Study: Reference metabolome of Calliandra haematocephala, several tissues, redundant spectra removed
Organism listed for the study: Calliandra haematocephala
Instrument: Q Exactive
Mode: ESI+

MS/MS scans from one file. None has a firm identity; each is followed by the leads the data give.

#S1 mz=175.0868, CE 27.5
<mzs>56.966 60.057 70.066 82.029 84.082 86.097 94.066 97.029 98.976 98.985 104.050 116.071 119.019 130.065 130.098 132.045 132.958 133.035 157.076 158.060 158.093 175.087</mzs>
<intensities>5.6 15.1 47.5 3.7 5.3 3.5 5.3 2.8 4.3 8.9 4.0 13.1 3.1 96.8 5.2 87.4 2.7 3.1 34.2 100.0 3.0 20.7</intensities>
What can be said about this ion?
Ion C10H11N2O+, likely [M+H]+ of C10H10N2O; structure open.
Peak assignments: 70.066: C4H8N+ (loss of C6H3NO); 94.066: C6H8N+ (loss of C4H3NO); 104.050: C7H6N+ (loss of C3H5NO); 130.065: C9H8N+ (loss of CH3NO); 132.045: C8H6NO+ (loss of C2H5N); 157.076: C10H9N2+ (loss of H2O); 158.060: C10H8NO+ (loss of NH3); 175.087: C10H11N2O+ precursor

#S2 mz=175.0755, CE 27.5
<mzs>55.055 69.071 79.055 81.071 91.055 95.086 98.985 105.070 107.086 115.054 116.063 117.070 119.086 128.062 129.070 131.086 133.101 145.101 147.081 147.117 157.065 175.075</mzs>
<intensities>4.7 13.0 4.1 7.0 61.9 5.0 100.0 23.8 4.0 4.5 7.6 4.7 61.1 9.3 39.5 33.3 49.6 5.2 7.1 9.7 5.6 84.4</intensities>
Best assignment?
Ion formula C11H11O2+; adduct and structure open.
Peak assignments: 55.055: C4H7+ (loss of C7H4O2); 79.055: C6H7+ (loss of C5H4O2); 91.055: C7H7+ (loss of C4H4O2); 105.070: C8H9+ (loss of C3H2O2); 115.054: C9H7+ (loss of C2H4O2); 117.070: C9H9+ (loss of C2H2O2); 119.086: C9H11+ (loss of C2O2); 129.070: C10H9+ (loss of CH2O2); 131.086: C10H11+ (loss of CO2); 147.081: C10H11O+ (loss of CO); 157.065: C11H9O+ (loss of H2O); 175.075: C11H11O2+ precursor

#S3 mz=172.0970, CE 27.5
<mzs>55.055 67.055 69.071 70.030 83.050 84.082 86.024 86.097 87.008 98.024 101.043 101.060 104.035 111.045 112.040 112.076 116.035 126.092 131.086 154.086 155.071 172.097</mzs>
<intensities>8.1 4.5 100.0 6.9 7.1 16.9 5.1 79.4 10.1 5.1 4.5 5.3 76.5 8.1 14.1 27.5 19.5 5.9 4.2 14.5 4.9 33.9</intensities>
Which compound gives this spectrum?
Ion C8H14NO3+, likely [M+H]+ of C8H13NO3; structure open.
Peak assignments: 55.055: C4H7+ (loss of C4H7NO3); 67.055: C5H7+ (loss of C3H7NO3); 69.071: C5H9+ (loss of C3H5NO3); 70.030: C3H4NO+ (loss of C5H10O2); 83.050: C5H7O+ (loss of C3H7NO2); 84.082: C5H10N+ (loss of C3H4O3); 86.024: C3H4NO2+ (loss of C5H10O); 86.097: C5H12N+ (loss of C3H2O3); 87.008: C3H3O3+ (loss of C5H11N); 98.024: C4H4NO2+ (loss of C4H10O); 101.060: C5H9O2+ (loss of C3H5NO); 104.035: C3H6NO3+ (loss of C5H8); 111.045: C6H7O2+ (loss of C2H7NO); 112.040: C5H6NO2+ (loss of C3H8O); 112.076: C6H10NO+ (loss of C2H4O2); 116.035: C4H6NO3+ (loss of C4H8); 126.092: C7H12NO+ (loss of CH2O2); 154.086: C8H12NO2+ (loss of H2O); 155.071: C8H11O3+ (loss of NH3); 172.097: C8H14NO3+ precursor

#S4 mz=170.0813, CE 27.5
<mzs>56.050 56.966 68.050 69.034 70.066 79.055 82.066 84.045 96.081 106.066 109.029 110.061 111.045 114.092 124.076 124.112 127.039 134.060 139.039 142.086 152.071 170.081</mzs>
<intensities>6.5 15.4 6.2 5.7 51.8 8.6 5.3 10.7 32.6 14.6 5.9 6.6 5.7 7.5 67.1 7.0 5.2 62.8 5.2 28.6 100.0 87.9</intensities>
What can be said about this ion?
Tentative composition C8H12NO3+. This spectrum alone may not be enough to confirm it.
Peak assignments: 56.050: C3H6N+ (loss of C5H6O3); 68.050: C4H6N+ (loss of C4H6O3); 69.034: C4H5O+ (loss of C4H7NO2); 70.066: C4H8N+ (loss of C4H4O3); 79.055: C6H7+ (loss of C2H5NO3); 82.066: C5H8N+ (loss of C3H4O3); 84.045: C4H6NO+ (loss of C4H6O2); 96.081: C6H10N+ (loss of C2H2O3); 106.066: C7H8N+ (loss of CH2O2 + H2O); 109.029: C6H5O2+ (loss of C2H7NO); 110.061: C6H8NO+ (loss of C2H4O2); 111.045: C6H7O2+ (loss of C2H5NO); 114.092: C6H12NO+ (loss of C2O2); 124.076: C7H10NO+ (loss of CH2O2); 127.039: C6H7O3+ (loss of C2H5N); 134.060: C8H8NO+ (loss of 2 H2O); 139.039: C7H7O3+ (loss of CH5N); 142.086: C7H12NO2+ (loss of CO); 152.071: C8H10NO2+ (loss of H2O); 170.081: C8H12NO3+ precursor
Candidates for C8H11NO3 [M+H]+, with the chance of each: CC1OC(=O)C2CCCN2C1=O, p=10%; not listed, p=90%

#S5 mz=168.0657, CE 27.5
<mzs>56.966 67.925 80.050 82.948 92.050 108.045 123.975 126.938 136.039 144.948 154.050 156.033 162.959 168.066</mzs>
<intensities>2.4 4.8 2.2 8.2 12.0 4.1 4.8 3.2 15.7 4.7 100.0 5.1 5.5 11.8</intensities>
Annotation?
Ion C8H10NO3+, likely [M+H]+ of C8H9NO3; structure open.
Peak assignments: 92.050: C6H6N+ (loss of C2H4O3); 108.045: C6H6NO+ (loss of C2H4O2); 136.039: C7H6NO2+ (loss of CH4O); 154.050: C7H8NO3+ (loss of CH2); 168.066: C8H10NO3+ precursor

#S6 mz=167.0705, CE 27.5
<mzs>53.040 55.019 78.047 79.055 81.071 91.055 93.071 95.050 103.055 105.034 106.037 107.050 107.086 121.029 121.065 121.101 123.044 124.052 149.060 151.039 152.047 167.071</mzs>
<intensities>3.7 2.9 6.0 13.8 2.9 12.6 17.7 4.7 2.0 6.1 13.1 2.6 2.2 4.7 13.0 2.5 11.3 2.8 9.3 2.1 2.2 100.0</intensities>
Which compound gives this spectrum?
Ion C9H11O3+, likely [M+H]+ of C9H10O3; structure open.
Peak assignments: 53.040: C4H5+ (loss of C5H6O3); 55.019: C3H3O+ (loss of C6H8O2); 78.047: C6H6+•; 79.055: C6H7+ (loss of C3H4O3); 81.071: C6H9+ (loss of C3H2O3); 91.055: C7H7+ (loss of C2H4O3); 93.071: C7H9+ (loss of C2H2O3); 95.050: C6H7O+ (loss of C3H4O2); 103.055: C8H7+ (loss of CH2O2 + H2O); 105.034: C7H5O+ (loss of C2H6O2); 107.050: C7H7O+ (loss of C2H4O2); 121.029: C7H5O2+ (loss of C2H6O); 121.065: C8H9O+ (loss of CH2O2); 123.044: C7H7O2+ (loss of C2H4O); 124.052: C7H8O2+•; 149.060: C9H9O2+ (loss of H2O); 151.039: C8H7O3+ (loss of CH4); 152.047: C8H8O3+•; 167.071: C9H11O3+ precursor

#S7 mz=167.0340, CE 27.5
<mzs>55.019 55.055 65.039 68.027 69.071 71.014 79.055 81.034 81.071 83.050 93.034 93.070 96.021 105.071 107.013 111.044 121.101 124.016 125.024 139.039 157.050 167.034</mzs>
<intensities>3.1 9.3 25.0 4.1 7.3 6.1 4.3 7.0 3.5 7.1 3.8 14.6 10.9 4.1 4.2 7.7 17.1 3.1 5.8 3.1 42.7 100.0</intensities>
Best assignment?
Ion formula C8H7O4+; adduct and structure open.

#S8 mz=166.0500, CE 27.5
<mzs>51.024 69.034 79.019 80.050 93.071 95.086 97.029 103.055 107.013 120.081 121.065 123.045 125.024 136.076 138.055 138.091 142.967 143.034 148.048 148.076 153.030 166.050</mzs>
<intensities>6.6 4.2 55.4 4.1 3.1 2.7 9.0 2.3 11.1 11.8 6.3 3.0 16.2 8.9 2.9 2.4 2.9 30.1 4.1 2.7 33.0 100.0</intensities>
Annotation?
Tentative composition C8H8NO3+.
Peak assignments: 51.024: C4H3+ (loss of C4H5NO3); 69.034: C4H5O+ (loss of C4H3NO2); 79.019: C5H3O+ (loss of C3H5NO2); 80.050: C5H6N+ (loss of C3H2O3); 97.029: C5H5O2+ (loss of C3H3NO); 123.045: C7H7O2+ (loss of HNCO); 125.024: C6H5O3+ (loss of C2H3N); 138.055: C7H8NO2+ (loss of CO); 166.050: C8H8NO3+ precursor

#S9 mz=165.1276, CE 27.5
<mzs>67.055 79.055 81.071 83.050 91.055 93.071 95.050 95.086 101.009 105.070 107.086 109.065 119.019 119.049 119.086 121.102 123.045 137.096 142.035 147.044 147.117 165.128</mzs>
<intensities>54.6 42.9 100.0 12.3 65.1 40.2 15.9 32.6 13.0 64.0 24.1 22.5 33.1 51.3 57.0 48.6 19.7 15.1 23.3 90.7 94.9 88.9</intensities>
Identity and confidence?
Ion C11H17O+, likely [M+H]+ of C11H16O; structure open. Class: Organooxygen compounds.
Peak assignments: 67.055: C5H7+ (loss of C6H10O); 79.055: C6H7+ (loss of C5H10O); 81.071: C6H9+ (loss of C5H8O); 83.050: C5H7O+ (loss of C6H10); 91.055: C7H7+ (loss of C4H10O); 93.071: C7H9+ (loss of C4H8O); 95.050: C6H7O+ (loss of C5H10); 95.086: C7H11+ (loss of C4H6O); 105.070: C8H9+ (loss of C3H8O); 107.086: C8H11+ (loss of C3H6O); 109.065: C7H9O+ (loss of C4H8); 119.086: C9H11+ (loss of C2H6O); 121.102: C9H13+ (loss of C2H4O); 137.096: C9H13O+ (loss of C2H4); 147.117: C11H15+ (loss of H2O); 165.128: C11H17O+ precursor
Candidates for C11H16O [M+H]+, with the chance of each: bicyclo[5.3.1]undec-7-en-2-one, O=C1CCCCC2=CCCC1C2, p=10%; not listed, p=90%

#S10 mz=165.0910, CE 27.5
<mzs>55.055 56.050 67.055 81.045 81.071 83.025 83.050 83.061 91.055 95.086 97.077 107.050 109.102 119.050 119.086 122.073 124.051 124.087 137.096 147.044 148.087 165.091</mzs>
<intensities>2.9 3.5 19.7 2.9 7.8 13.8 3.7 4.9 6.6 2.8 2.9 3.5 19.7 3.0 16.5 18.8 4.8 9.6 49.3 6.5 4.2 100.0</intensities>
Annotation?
[M+H]+ of C10H12O2; best candidate, uncertain: Duroquinone, CC1=C(C)C(=O)C(C)=C(C)C1=O.
Peak assignments: 55.055: C4H7+ (loss of C6H6O2); 67.055: C5H7+ (loss of C5H6O2); 81.071: C6H9+ (loss of C4H4O2); 83.050: C5H7O+ (loss of C5H6O); 91.055: C7H7+ (loss of C3H6O2); 95.086: C7H11+ (loss of C3H2O2); 107.050: C7H7O+ (loss of C3H6O); 109.102: C8H13+ (loss of C2O2); 119.050: C8H7O+ (loss of C2H6O); 119.086: C9H11+ (loss of CH2O2); 122.073: C8H10O+•; 137.096: C9H13O+ (loss of CO); 165.091: C10H13O2+ precursor
Candidates for C10H12O2 [M+H]+, with the chance of each: Duroquinone, CC1=C(C)C(=O)C(C)=C(C)C1=O, p=57%; not listed, p=43%

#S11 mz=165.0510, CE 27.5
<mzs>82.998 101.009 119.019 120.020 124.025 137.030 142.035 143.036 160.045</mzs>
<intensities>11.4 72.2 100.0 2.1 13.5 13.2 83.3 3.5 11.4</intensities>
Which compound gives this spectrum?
Probably not a sample metabolite as such: magnesium adduct ion, MgC6H9N2O2+.

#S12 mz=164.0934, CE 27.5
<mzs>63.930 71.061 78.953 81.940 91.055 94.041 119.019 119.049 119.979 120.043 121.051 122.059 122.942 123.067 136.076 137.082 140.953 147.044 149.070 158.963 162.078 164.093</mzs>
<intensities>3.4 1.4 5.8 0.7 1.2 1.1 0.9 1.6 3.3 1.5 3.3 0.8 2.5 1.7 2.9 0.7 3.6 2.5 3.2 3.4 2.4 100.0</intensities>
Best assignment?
Tentative composition C7H10N5+.

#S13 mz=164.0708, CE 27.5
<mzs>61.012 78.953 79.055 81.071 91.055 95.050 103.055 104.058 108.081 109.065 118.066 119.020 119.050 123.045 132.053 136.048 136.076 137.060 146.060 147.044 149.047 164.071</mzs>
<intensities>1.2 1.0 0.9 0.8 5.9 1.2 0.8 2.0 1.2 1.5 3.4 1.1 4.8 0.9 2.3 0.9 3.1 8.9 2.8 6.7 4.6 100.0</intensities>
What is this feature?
Tentative composition C9H10NO2+. This spectrum alone may not be enough to confirm it.
Peak assignments: 79.055: C6H7+ (loss of C3H3NO2); 81.071: C6H9+ (loss of C3HNO2); 91.055: C7H7+ (loss of C2H3NO2); 95.050: C6H7O+ (loss of C3H3NO); 103.055: C8H7+ (loss of CH3NO2); 108.081: C7H10N+ (loss of C2O2); 109.065: C7H9O+ (loss of C2HNO); 118.066: C8H8N+ (loss of CH2O2); 119.050: C8H7O+ (loss of CH3NO); 123.045: C7H7O2+ (loss of C2H3N); 136.076: C8H10NO+ (loss of CO); 137.060: C8H9O2+ (loss of HCN); 146.060: C9H8NO+ (loss of H2O); 147.044: C9H7O2+ (loss of NH3); 149.047: C8H7NO2+•; 164.071: C9H10NO2+ precursor

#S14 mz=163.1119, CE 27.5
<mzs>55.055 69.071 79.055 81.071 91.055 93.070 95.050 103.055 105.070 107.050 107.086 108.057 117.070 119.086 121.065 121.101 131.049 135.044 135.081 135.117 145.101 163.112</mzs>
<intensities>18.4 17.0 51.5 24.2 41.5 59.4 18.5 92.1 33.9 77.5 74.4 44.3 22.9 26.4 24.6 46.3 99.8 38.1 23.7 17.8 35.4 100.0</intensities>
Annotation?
Ion formula C11H15O+; adduct and structure open.
Peak assignments: 55.055: C4H7+ (loss of C7H8O); 69.071: C5H9+ (loss of C6H6O); 79.055: C6H7+ (loss of C5H8O); 81.071: C6H9+ (loss of C5H6O); 91.055: C7H7+ (loss of C4H8O); 93.070: C7H9+ (loss of C4H6O); 95.050: C6H7O+ (loss of C5H8); 103.055: C8H7+ (loss of C3H8O); 105.070: C8H9+ (loss of C3H6O); 107.050: C7H7O+ (loss of C4H8); 107.086: C8H11+ (loss of C3H4O); 108.057: C7H8O+•; 117.070: C9H9+ (loss of C2H6O); 119.086: C9H11+ (loss of C2H4O); 121.065: C8H9O+ (loss of C3H6); 121.101: C9H13+ (loss of C2H2O); 135.081: C9H11O+ (loss of C2H4); 135.117: C10H15+ (loss of CO); 145.101: C11H13+ (loss of H2O); 163.112: C11H15O+ precursor
Candidates for C11H16O2 [M+H-H2O]+, with the chance of each: Dihydroactinidiolide, CC1(C)CCCC2(C)OC(=O)C=C12, p=4%; 3-hydroxy-3,7-dimethyl-2,3a,4,7a-tetrahydro-1H-inden-5-one, CC1=CC(=O)CC2C1CCC2(C)O, p=4%; CCC(O)C=CC=CC=CC(C)=O (in silico), p=3%; not listed, p=89%

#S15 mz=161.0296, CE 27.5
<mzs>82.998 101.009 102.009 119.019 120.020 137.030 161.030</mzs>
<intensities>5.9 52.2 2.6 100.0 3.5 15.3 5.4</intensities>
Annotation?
Probably not a sample metabolite as such: magnesium adduct ion, MgC4H9O5+.
